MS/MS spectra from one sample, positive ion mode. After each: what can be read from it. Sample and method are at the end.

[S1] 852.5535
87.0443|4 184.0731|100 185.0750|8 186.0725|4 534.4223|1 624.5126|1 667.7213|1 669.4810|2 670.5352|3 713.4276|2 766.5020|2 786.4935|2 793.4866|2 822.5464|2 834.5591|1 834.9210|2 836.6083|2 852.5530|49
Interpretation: Tentative composition C48H80NNaO8P+. Likely class: Glycerophospholipids. This ion alone may not settle the call. Estimated probability 0.81. tR 8.9 min.
Peak assignments: 852.5530: C48H80NNaO8P+ precursor; 87.0443: C4H7O2+

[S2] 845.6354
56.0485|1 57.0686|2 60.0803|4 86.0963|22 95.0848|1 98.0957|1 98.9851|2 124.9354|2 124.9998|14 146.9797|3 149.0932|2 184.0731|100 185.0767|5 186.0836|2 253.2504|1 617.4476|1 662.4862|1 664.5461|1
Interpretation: A weak lead: PC 38:3;O, C46H86NO9P, [M+NH4]+. A better scan would help confirm this. Estimated probability 0.64. tR 8.9 min.
Peak assignments: 124.9998: C2H6O4P+; 86.0963: C5H12N+; 60.0803: C3H10N+

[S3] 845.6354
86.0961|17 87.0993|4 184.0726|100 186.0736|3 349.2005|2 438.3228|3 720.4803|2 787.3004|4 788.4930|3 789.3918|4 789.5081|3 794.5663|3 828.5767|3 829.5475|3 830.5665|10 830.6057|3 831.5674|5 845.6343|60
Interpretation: A weak lead: PC 38:3;O, C46H86NO9P, [M+NH4]+. A better scan would help confirm this. Estimated probability 0.65. tR 8.9 min.
Peak assignments: 845.6343: C46H90N2O9P+ precursor; 86.0961: C5H12N+

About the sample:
Organism or sample type: Tunicata
Instrument: 6545 Q-TOF LC/MS
Preparation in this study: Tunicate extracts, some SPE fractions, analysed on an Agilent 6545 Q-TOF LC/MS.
Material: tunicate
Method: Agilent 6545 Q-TOF LC/MS
Title: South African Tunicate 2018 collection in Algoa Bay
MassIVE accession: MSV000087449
